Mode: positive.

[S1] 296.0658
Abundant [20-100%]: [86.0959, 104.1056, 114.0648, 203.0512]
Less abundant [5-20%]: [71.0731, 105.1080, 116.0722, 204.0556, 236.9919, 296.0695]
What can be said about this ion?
Likely Glycero-3-phosphocholine, C[N+](C)(C)CCOP(=O)([O-])OCC(O)CO (C8H20NO6P, [M+K]+). (p = 0.84). Observed at 15 s.
Peak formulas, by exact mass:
236.9919 C5H11KO6P+ (loss of C3H9N)
104.1056 C5H14NO+ choline
86.0959 C5H12N+
Ranked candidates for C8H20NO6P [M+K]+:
Glycero-3-phosphocholine, C[N+](C)(C)CCOP(=O)([O-])OCC(O)CO (0.84)
something else (0.16)

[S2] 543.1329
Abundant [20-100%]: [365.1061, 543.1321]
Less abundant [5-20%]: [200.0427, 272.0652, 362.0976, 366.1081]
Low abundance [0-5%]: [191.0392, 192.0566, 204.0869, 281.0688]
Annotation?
C21H28NaO15+; most likely C21H28O15 as [M+Na]+. No structure assigned. This scan alone may not settle the call. (p = 0.84). Observed at 18 s.

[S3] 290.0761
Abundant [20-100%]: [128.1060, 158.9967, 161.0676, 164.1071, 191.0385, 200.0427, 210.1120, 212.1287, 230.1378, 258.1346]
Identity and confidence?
No confident match or formula. Observed at 23 s.

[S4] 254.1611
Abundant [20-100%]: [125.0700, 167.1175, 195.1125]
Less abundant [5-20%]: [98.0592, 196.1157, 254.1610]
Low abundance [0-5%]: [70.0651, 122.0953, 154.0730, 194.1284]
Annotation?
Tentatively Verpacamide A, NC(N)=NCCCC1NC(=O)C2CCCN2C1=O or a related isomer (C11H19N5O2, [M+H]+). Class: Carboxylic acids and derivatives. (p = 0.68). Observed at 25 s.
Peak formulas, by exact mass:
254.1610 C11H20N5O2+ precursor
195.1125 C10H15N2O2+ (loss of CH5N3)
167.1175 C9H15N2O+ (loss of C2H5N3O)
125.0700 C6H9N2O+ (loss of C5H11N3O)
98.0592 C5H8NO+ (loss of C6H12N4O)
Ranked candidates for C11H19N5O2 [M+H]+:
Verpacamide A, NC(N)=NCCCC1NC(=O)C2CCCN2C1=O (0.68)
something else (0.32)

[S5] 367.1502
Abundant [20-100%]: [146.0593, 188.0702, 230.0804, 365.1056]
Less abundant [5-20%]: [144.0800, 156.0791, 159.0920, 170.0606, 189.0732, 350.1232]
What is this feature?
Tentatively 1-beta-D-Glucopyranosyl-L-tryptophan, NC(Cc1cn(C2OC(CO)C(O)C(O)C2O)c2ccccc12)C(=O)O or a related isomer (C17H22N2O7, [M+H]+). (p = 0.61). Observed at 28 s.
Peak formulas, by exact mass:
350.1232 C17H20NO7+ (loss of NH3)
230.0804 C13H12NO3+ (loss of C4H11NO4)
188.0702 C11H10NO2+ (loss of C6H13NO5)
159.0920 C10H11N2+
146.0593 C9H8NO+
144.0800 C10H10N+
Ranked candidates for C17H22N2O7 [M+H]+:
Tryptophan 2-C-mannoside, NC(Cc1c(C2OC(CO)C(O)C(O)C2O)[nH]c2ccccc12)C(=O)O (0.29)
1-beta-D-Glucopyranosyl-L-tryptophan, NC(Cc1cn(C2OC(CO)C(O)C(O)C2O)c2ccccc12)C(=O)O (0.09)
NC(Cc1c[nH]c2ccccc12)C(=O)OC1C(O)OC(CO)C(O)C1O (0.04)
something else (0.58)

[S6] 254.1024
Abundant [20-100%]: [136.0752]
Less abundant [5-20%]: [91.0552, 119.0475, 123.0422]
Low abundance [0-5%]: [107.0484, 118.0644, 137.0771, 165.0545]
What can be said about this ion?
[M+H]+ of C12H15NO5; best candidate, uncertain: N-Lactoyl-tyrosine (N-Lac-Tyr), CC(O)C(=O)NC(Cc1ccc(O)cc1)C(=O)O. Class: Carboxylic acids and derivatives. (p = 0.67). Observed at 94 s.
Peak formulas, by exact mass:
165.0545 C9H9O3+ (loss of C3H7NO2)
136.0752 C8H10NO+ (loss of C4H6O4)
107.0484 C7H7O+ (loss of C5H9NO4)
Ranked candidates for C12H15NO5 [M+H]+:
N-Lactoyl-tyrosine (N-Lac-Tyr), CC(O)C(=O)NC(Cc1ccc(O)cc1)C(=O)O (0.67)
something else (0.33)

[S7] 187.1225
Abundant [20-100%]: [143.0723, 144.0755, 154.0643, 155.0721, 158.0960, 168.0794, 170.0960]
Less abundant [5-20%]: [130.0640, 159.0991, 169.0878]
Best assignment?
[M+H]+ of C12H14N2; best candidate, uncertain: Tetrahydroharman, CC1NCCc2c1[nH]c1ccccc21. (p = 0.63). Observed at 178 s.
Peak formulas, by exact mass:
170.0960 C12H12N+ (loss of NH3)
169.0878 C12H11N+•
158.0960 C11H12N+ (loss of CH3N)
155.0721 C11H9N+•
143.0723 C10H9N+•
130.0640 C9H8N+ (loss of C3H7N)
Ranked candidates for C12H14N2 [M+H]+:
Tetrahydroharman, CC1NCCc2c1[nH]c1ccccc21 (0.63)
1-methyl-2,3,4,5-tetrahydro-1H-pyrido[4,3-b]indole, CC1NCCc2[nH]c3ccccc3c21 (0.06)
something else (0.31)

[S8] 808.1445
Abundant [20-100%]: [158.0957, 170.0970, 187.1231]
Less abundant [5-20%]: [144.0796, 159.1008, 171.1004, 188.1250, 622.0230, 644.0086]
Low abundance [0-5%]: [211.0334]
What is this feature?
By mass alone: 158.0957 C11H12N+, 144.0796 C10H10N+. Observed at 178 s.

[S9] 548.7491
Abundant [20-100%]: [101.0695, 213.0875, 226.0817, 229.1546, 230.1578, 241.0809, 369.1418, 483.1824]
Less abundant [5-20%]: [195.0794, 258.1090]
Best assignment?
Unassigned. Observed at 194 s.

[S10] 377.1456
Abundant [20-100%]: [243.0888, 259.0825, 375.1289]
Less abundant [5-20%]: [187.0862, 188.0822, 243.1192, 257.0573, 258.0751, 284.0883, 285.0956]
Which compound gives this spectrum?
Ion formula C17H21N4O6+; adduct and structure open. Observed at 196 s.

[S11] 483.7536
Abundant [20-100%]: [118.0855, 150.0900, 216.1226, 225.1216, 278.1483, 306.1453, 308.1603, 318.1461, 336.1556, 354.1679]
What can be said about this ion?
By mass alone: 118.0855 C5H12NO2+. Observed at 196 s.

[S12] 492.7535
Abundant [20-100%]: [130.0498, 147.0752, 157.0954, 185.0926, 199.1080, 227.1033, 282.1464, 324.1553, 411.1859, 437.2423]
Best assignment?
By mass alone: 147.0752 C5H11N2O3+, 130.0498 C5H8NO3+. Observed at 200 s.

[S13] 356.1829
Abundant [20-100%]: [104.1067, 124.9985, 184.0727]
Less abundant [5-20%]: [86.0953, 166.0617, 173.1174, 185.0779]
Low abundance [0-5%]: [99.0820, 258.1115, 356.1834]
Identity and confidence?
Likely the lipid LPC 6:0 (C14H30NO7P, [M+H]+). (p = 0.75). Observed at 202 s.
Peak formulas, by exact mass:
356.1834 C14H31NO7P+ precursor
184.0727 C5H15NO4P+ (loss of C9H16O3)
173.1174 C9H17O3+ (loss of C5H14NO4P)
166.0617 C5H13NO3P+ (loss of C9H18O4)
124.9985 C2H6O4P+
104.1067 C5H14NO+
86.0953 C5H12N+

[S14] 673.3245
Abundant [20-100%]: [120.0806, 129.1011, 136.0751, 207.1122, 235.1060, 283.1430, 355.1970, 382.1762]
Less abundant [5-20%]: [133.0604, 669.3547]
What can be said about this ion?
By mass alone: 120.0806 C8H10N+. Observed at 210 s.

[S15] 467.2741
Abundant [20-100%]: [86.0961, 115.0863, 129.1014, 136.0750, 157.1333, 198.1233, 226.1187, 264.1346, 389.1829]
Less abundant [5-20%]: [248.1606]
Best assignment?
By mass alone: 157.1333 C8H17N2O+, 115.0863 C5H11N2O+, 86.0961 C5H12N+. Observed at 218 s.

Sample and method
Source given for the study: food metagenome
MS platform: maXis
Sample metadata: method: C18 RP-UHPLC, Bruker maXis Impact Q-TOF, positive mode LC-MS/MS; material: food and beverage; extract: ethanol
Project: Global Foodomics dataset 3500
Keywords: food
